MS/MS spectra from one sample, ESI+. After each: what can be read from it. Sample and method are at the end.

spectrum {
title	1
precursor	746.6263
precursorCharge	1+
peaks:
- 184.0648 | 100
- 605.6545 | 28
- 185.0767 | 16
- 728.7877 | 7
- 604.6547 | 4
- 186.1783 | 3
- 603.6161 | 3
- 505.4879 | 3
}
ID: Best ion formula, uncertain: C42H86N2O6P+. The selected precursor is its M+1 isotope peak. Elutes at 21.4 min.

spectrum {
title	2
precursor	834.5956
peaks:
- 651.5314 | 100
- 775.5238 | 60 "C43H77NaO8P+ (loss of C3H9N)"
- 146.9818 | 43 "C2H5NaO4P+"
- 834.5983 | 36 "precursor"
- 629.5499 | 24 "C41H73O4+"
- 491.2530 | 3
- 652.5426 | 3
}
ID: Best ion formula, uncertain: C46H86NNaO8P+. Likely class: Glycerophospholipids. Elutes at 21.4 min.

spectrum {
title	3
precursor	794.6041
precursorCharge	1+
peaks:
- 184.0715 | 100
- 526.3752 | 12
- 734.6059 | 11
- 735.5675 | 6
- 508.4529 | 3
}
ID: Best ion formula, uncertain: C46H85NO7P+. Elutes at 21.5 min.

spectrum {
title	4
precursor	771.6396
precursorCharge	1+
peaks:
- 184.0522 | 100
- 711.5782 | 22 "C41H80N2O5P+ (loss of C3H8O)"
- 753.6667 | 13
- 712.5687 | 6
- 710.6713 | 3
- 184.9812 | 3
}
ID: Probably SM 39:2;O2, C44H87N2O6P, as [M+H]+. This scan alone may not settle the call. Elutes at 21.6 min.

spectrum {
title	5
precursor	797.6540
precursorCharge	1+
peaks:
- 184.0624 | 100 "C11H8N2O+•"
- 779.6927 | 15
- 797.6636 | 13
- 737.6320 | 12 "C44H86N2O4P+ (loss of C2H4O2)"
- 738.6259 | 8
- 185.1328 | 4
}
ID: A weak lead: SM 41:3;O2, C46H89N2O6P, [M+H]+. This scan alone may not settle the call. Elutes at 21.6 min.

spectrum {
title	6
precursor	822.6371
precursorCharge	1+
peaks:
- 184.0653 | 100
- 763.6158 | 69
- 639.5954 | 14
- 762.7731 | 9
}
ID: Best ion formula, uncertain: C48H89NO7P+. This scan alone may not settle the call. Elutes at 21.8 min.

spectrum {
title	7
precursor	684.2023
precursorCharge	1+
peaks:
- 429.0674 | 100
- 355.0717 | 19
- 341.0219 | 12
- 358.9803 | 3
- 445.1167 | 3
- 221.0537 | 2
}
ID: Reads as siloxane background ion. This scan alone may not settle the call. Elutes at 21.8 min.

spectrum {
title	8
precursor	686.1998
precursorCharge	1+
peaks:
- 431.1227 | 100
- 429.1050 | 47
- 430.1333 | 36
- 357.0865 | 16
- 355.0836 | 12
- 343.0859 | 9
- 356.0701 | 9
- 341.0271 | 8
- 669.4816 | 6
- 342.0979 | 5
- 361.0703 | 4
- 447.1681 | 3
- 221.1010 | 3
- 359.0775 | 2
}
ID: Reads as siloxane background ion. This scan alone may not settle the call. Elutes at 21.8 min.

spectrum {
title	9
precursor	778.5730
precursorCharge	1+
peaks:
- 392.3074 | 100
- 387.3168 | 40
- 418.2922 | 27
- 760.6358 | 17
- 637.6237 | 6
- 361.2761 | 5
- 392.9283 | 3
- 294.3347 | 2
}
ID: The ion is C45H81NO7P+. Likely class: Glycerophospholipids. This scan alone may not settle the call. Elutes at 22.0 min.

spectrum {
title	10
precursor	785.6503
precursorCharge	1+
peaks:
- 184.0985 | 100 "C12H12N2+•"
- 767.7419 | 19
- 725.6060 | 14
- 726.6299 | 7
}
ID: Likely formula C45H89N2O6P ([M+H]+, ion C45H90N2O6P+). Elutes at 22.0 min.

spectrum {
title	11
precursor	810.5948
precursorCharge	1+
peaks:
- 146.9818 | 100 "C2H5NaO4P+"
- 627.5313 | 61
- 605.5502 | 43 "C39H73O4+"
- 184.0733 | 28
- 751.5234 | 16 "C41H77NaO8P+ (loss of C3H9N)"
- 628.5362 | 14
- 606.5540 | 10
- 810.5989 | 6 "precursor"
- 467.2532 | 6 "C23H41NaO6P+"
- 752.5294 | 4
- 265.2525 | 3
}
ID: Best ion formula, uncertain: C44H86NNaO8P+. This scan alone may not settle the call. Elutes at 22.0 min.

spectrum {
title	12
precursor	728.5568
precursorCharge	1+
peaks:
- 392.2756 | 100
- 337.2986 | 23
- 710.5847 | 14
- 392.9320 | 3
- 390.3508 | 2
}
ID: Best ion formula, uncertain: C41H79NO7P+. Elutes at 22.1 min.

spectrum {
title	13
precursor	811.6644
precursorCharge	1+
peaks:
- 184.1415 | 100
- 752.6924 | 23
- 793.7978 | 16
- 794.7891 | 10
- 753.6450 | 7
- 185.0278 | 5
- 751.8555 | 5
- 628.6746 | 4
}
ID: The ion is C47H92N2O6P+. This scan alone may not settle the call. Much of the strong signal is not assigned to this ion. Elutes at 22.2 min.

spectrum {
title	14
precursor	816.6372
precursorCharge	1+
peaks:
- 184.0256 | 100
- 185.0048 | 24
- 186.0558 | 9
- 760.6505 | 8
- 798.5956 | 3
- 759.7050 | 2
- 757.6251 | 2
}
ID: Best ion formula, uncertain: C46H89NO8P+. The selected precursor is its M+2 isotope peak. Elutes at 22.3 min.

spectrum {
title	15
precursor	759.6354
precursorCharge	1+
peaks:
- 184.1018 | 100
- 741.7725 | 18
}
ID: Best ion formula, uncertain: C43H88N2O6P+. This scan alone may not settle the call. Elutes at 22.3 min.

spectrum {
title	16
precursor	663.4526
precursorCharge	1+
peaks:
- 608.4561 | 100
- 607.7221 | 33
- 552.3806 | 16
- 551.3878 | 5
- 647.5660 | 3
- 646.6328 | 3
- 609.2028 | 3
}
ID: Best ion formula, uncertain: C42H64O4P+. This scan alone may not settle the call. Much of the strong signal is not assigned to this ion. Elutes at 22.4 min.

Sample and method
MS platform: LTQ Velos ETD
Study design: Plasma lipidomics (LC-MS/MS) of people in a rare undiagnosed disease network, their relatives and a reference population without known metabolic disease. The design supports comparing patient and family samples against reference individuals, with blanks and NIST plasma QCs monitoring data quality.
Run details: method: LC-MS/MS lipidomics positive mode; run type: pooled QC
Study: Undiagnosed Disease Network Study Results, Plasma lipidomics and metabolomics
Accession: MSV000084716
